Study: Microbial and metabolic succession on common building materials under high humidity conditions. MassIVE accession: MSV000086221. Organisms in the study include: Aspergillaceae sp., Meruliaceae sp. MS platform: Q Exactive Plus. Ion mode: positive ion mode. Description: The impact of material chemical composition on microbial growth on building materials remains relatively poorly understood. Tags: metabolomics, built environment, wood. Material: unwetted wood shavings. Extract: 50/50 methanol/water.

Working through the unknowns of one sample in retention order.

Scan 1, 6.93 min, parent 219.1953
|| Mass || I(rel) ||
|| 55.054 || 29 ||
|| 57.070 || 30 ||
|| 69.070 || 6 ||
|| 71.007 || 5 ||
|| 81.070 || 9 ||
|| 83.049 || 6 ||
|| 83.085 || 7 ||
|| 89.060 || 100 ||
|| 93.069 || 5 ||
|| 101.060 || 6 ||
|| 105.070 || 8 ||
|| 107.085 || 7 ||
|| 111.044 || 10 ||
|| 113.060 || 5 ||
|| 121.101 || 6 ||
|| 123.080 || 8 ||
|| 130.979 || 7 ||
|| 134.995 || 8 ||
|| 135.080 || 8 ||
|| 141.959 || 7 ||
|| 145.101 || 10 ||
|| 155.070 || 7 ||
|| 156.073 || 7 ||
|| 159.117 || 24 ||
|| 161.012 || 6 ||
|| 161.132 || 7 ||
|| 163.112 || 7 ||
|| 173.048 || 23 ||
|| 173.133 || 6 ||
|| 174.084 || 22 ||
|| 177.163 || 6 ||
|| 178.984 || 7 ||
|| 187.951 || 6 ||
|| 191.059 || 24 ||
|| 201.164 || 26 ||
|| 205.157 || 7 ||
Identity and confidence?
Ion C12H27O3+, likely [M+H]+ of C12H26O3; structure open.
Peak formulas, by exact mass: 121.101 = C9H13+ (C3H14O3 lost); 107.085 = C8H11+; 101.060 = C5H9O2+; 93.069 = C7H9+; 83.085 = C6H11+; 83.049 = C5H7O+; 81.070 = C6H9+; 69.070 = C5H9+; 57.070 = C4H9+; 55.054 = C4H7+
Candidates for C12H26O3 [M+H]+, with the chance of each: 8,8-Dimethoxy-2,6-dimethyl-2-octanol, COC(CC(C)CCCC(C)(C)O)OC, p=0.32; 1-[2-(2-butoxyethoxy)ethoxy]butane, CCCCOCCOCCOCCCC, p=0.06; something else, p=0.62

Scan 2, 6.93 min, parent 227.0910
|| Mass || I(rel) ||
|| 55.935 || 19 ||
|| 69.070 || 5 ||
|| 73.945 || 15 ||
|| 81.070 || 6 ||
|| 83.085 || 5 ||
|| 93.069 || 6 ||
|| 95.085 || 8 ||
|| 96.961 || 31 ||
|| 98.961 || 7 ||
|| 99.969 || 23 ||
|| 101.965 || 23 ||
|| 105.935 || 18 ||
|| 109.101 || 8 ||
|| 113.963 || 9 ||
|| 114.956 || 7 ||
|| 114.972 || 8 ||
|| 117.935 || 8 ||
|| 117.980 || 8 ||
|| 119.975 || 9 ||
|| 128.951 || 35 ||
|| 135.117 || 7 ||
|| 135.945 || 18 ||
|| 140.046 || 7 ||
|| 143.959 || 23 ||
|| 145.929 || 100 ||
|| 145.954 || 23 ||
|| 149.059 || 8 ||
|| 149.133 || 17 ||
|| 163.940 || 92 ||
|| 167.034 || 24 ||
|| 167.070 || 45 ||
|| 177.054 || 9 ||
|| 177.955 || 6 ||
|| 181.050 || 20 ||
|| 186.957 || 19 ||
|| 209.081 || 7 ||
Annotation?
Ion C11H15O5+, likely [M+H]+ of C11H14O5; structure open. Some main peaks are unassigned, so the spectrum may be mixed.

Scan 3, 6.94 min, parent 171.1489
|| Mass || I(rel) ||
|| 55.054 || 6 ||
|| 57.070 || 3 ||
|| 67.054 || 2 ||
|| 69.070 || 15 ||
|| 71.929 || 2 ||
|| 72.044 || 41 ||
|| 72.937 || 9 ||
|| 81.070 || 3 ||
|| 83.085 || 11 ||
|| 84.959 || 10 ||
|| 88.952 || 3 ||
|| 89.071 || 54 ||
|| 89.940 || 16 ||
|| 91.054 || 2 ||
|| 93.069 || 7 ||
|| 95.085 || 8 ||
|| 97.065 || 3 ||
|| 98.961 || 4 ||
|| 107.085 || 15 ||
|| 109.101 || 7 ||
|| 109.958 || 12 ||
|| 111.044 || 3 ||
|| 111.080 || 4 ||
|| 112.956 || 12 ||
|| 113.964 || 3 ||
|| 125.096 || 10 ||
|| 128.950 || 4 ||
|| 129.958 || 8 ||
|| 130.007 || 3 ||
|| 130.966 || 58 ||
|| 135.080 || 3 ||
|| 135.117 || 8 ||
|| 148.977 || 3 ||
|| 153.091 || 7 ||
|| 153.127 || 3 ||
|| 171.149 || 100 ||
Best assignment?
Composition C9H19N2O+; not identified further.
Peak formulas, by exact mass: 171.149 = C9H19N2O+ (precursor); 125.096 = C8H13O+ (CH6N2 lost); 111.080 = C7H11O+ (C2H8N2 lost); 109.101 = C8H13+ (CH6N2O lost); 107.085 = C8H11+ (CH8N2O lost); 97.065 = C6H9O+ (C3H10N2 lost); 95.085 = C7H11+ (C2H8N2O lost); 93.069 = C7H9+ (C2H10N2O lost); 89.071 = C3H9N2O+ (C6H10 lost); 83.085 = C6H11+ (C3H8N2O lost); 81.070 = C6H9+ (C3H10N2O lost); 72.044 = C3H6NO+ (C6H13N lost); 69.070 = C5H9+; 67.054 = C5H7+; 57.070 = C4H9+; 55.054 = C4H7+

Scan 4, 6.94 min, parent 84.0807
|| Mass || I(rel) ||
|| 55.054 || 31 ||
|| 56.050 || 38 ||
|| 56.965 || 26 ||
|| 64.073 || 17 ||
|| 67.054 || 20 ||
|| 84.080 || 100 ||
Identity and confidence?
Ion C5H10N+, likely [M+H]+ of C5H9N; structure open.
Peak formulas, by exact mass: 84.080 = C5H10N+ (precursor); 67.054 = C5H7+ (NH3 lost); 56.050 = C3H6N+ (C2H4 lost); 55.054 = C4H7+ (CH3N lost)
Candidates for C5H9N [M+H]+, with the chance of each: 2-methyl-1-azabicyclo[1.1.1]pentane, CC1C2CN1C2, p=0.28; 1,2,3,6-Tetrahydropyridine, C1=CCNCC1, p=0.18; 5-methyl-1-azaspiro[2.2]pentane, CC1CC12CN2, p=0.15; something else, p=0.39

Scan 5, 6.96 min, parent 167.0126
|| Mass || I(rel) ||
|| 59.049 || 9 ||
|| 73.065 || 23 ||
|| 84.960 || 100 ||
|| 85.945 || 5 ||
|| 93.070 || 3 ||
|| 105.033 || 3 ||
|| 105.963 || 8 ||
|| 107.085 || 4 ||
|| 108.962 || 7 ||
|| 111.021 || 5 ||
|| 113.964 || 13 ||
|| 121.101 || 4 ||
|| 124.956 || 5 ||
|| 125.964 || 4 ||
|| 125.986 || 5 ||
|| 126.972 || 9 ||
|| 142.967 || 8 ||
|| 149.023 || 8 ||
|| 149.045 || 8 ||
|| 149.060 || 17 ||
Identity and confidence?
Fragments with one fitting formula: 59.049 C3H7O+.

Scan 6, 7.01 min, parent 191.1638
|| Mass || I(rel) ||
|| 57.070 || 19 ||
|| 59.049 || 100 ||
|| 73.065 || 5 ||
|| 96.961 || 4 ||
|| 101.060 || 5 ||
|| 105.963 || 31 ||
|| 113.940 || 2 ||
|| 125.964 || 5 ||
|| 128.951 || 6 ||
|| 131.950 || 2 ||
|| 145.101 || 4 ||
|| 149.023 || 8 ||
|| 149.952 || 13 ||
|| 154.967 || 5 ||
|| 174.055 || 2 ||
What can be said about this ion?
Ion C10H23O3+, likely [M+H]+ of C10H22O3; structure open.
Peak formulas, by exact mass: 101.060 = C5H9O2+ (C5H14O lost); 73.065 = C4H9O+; 59.049 = C3H7O+; 57.070 = C4H9+
Candidates for C10H22O3 [M+H]+, with the chance of each: 1-(1-butoxypropan-2-yloxy)propan-2-ol, CCCCOCC(C)OCC(C)O, p=0.18; 2-(2-butoxypropoxy)propan-1-ol, CCCCOC(C)COC(C)CO, p=0.05; something else, p=0.77

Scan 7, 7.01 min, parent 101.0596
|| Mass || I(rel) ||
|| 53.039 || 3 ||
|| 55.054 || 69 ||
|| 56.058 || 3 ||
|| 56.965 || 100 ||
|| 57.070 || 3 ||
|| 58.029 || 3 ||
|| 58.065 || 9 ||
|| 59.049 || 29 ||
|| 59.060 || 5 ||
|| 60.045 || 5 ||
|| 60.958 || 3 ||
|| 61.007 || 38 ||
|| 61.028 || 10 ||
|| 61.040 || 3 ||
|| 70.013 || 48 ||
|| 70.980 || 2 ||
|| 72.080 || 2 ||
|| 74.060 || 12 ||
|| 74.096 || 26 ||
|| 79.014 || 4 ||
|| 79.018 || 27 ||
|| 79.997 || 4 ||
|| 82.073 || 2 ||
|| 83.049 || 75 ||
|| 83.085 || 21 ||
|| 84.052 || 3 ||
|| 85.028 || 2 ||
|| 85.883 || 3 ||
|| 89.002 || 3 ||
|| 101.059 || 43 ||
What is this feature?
Ion C5H9O2+, likely [M+H]+ of C5H8O2; structure open.

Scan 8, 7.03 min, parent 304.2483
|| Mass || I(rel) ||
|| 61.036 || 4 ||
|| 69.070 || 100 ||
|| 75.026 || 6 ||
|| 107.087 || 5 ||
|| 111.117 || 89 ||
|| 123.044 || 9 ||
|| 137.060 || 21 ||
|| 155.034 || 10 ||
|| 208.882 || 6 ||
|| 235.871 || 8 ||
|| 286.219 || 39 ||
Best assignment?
[M+NH4]+ of C16H30O4, probably 2,2,4-Trimethyl-1,3-pentadienol diisobutyrate, CC(C)C(=O)OCC(C)(C)C(OC(=O)C(C)C)C(C)C.
Peak formulas, by exact mass: 137.060 = C8H9O2+; 123.044 = C7H7O2+; 111.117 = C8H15+; 69.070 = C5H9+
Candidates for C16H30O4 [M+NH4]+, with the chance of each: 2,2,4-Trimethyl-1,3-pentadienol diisobutyrate, CC(C)C(=O)OCC(C)(C)C(OC(=O)C(C)C)C(C)C, p=0.85; something else, p=0.15

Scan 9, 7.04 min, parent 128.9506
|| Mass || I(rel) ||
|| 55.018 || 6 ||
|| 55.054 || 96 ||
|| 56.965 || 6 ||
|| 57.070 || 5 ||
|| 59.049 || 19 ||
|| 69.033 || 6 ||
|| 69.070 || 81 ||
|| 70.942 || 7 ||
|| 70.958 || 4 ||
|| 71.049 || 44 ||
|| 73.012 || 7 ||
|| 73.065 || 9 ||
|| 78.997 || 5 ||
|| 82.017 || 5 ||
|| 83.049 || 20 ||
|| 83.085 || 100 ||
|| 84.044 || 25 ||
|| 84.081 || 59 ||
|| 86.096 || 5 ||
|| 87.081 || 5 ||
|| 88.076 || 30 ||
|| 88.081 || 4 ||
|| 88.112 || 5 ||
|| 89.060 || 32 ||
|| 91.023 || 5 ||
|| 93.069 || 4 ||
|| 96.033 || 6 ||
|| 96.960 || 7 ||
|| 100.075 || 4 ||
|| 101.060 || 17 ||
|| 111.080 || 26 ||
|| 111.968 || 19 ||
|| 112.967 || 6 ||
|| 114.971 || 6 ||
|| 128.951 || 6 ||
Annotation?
Unassigned.

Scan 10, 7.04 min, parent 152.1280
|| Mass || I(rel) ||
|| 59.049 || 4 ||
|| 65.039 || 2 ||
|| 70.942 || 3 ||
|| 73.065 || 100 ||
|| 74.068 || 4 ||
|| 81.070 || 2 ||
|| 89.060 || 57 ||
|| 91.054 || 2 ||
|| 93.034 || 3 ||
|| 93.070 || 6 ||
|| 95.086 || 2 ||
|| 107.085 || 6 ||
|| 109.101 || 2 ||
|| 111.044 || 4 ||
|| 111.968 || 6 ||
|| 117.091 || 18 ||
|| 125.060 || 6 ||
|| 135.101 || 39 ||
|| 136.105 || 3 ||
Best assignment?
Tentatively 2-(2-Ethoxyethoxy)ethanol, CCOCCOCCO (C6H14O3, [M+NH4]+).
Peak formulas, by exact mass: 135.101 = C6H15O3+ (NH3 lost); 117.091 = C6H13O2+ (H2O + NH3 lost); 89.060 = C4H9O2+ (C2H9NO lost); 73.065 = C4H9O+ (C2H9NO2 lost); 59.049 = C3H7O+ (C3H11NO2 lost)
Candidates for C6H14O3 [M+NH4]+, with the chance of each: 2-(2-Ethoxyethoxy)ethanol, CCOCCOCCO, p=0.54; something else, p=0.46

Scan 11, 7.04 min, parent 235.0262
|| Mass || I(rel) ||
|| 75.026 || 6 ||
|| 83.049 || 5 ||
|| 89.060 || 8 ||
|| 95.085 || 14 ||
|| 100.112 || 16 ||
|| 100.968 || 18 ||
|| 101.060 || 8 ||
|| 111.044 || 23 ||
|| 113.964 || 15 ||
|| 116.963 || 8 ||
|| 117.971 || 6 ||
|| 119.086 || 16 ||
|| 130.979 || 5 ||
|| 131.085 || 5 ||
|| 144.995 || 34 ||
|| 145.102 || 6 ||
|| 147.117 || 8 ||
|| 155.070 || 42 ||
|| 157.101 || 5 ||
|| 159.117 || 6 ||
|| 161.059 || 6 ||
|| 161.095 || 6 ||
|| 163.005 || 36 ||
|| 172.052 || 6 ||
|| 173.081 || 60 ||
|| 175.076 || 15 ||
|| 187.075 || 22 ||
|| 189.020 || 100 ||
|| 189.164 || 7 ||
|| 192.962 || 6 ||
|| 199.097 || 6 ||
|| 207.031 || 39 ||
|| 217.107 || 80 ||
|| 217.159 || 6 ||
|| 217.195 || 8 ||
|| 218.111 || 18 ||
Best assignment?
Losses from the precursor: CO to 207.031, CH2O2 to 189.020, SO3 to 155.070. Fragments with one fitting formula: 155.070 C8H11O3+, 111.044 C6H7O2+, 101.060 C5H9O2+, 95.085 C7H11+, 89.060 C4H9O2+, 83.049 C5H7O+.

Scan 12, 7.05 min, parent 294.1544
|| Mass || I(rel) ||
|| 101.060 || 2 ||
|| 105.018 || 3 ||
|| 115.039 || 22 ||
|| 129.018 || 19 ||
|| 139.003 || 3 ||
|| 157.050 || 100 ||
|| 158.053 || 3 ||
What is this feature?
[M+NH4]+ of C12H20O7, probably Triethyl citrate, CCOC(=O)CC(O)(CC(=O)OCC)C(=O)OCC.
Peak formulas, by exact mass: 157.050 = C7H9O4+; 129.018 = C5H5O4+; 115.039 = C5H7O3+
Candidates for C12H20O7 [M+NH4]+, with the chance of each: Triethyl citrate, CCOC(=O)CC(O)(CC(=O)OCC)C(=O)OCC, p=0.87; something else, p=0.13

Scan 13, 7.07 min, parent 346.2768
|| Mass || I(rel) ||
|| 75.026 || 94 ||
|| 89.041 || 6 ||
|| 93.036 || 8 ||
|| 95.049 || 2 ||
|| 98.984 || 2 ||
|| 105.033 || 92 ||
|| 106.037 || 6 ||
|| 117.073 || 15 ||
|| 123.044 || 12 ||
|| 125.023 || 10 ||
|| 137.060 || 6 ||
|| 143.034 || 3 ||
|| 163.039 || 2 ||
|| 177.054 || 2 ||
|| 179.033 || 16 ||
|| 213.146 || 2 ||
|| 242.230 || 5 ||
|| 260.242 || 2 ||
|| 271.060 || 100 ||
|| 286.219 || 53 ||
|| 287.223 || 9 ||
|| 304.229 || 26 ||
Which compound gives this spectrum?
Tentative composition C19H40NO2S+.

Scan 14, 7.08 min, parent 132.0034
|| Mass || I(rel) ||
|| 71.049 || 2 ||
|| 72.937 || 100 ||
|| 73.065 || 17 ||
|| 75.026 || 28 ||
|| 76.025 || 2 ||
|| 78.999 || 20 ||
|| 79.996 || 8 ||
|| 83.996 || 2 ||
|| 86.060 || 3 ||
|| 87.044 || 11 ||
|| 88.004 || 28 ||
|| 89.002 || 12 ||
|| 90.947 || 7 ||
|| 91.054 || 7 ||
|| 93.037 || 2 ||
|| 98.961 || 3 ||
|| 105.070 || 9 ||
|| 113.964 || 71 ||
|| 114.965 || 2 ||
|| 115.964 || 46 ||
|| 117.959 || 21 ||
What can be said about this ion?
Not annotated.

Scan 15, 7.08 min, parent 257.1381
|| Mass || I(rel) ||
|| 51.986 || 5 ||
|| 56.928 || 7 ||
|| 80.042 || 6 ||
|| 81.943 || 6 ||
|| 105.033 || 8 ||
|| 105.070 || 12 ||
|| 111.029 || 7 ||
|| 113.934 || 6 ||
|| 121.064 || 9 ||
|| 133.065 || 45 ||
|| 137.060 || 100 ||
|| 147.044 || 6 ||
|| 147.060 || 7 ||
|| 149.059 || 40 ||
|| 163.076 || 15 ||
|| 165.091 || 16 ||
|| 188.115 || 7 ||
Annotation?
Tentatively 2-[4-(3-Hydroxypropyl)-2-methoxyphenoxy]-1,3-propanediol, COc1cc(CCCO)ccc1OC(CO)CO (C13H20O5, [M+H]+).
Peak formulas, by exact mass: 165.091 = C10H13O2+ (C3H8O3 lost); 163.076 = C10H11O2+ (C3H10O3 lost); 137.060 = C8H9O2+; 133.065 = C9H9O+; 121.064 = C8H9O+; 111.029 = C2H7O5+; 105.070 = C8H9+; 105.033 = C7H5O+
Candidates for C13H20O5 [M+H]+, with the chance of each: 2-[4-(3-Hydroxypropyl)-2-methoxyphenoxy]-1,3-propanediol, COc1cc(CCCO)ccc1OC(CO)CO, p=0.59; something else, p=0.41

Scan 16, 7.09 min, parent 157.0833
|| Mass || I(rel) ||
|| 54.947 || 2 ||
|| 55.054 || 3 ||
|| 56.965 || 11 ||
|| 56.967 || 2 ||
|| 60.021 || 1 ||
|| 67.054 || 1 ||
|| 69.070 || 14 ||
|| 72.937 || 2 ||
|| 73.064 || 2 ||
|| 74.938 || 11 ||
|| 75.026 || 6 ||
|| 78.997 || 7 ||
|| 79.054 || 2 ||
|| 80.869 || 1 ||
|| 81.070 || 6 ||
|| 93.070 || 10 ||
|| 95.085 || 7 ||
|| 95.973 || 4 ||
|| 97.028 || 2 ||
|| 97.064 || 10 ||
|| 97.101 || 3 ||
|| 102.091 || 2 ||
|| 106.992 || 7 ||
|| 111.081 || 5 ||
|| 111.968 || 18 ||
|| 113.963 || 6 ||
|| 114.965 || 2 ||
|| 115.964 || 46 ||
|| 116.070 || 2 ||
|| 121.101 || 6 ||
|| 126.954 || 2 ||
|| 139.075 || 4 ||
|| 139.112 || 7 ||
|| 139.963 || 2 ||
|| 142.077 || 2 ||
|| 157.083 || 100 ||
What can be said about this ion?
Composition C6H14NaO3+; not identified further. Another ion of the same compound would help confirm this.
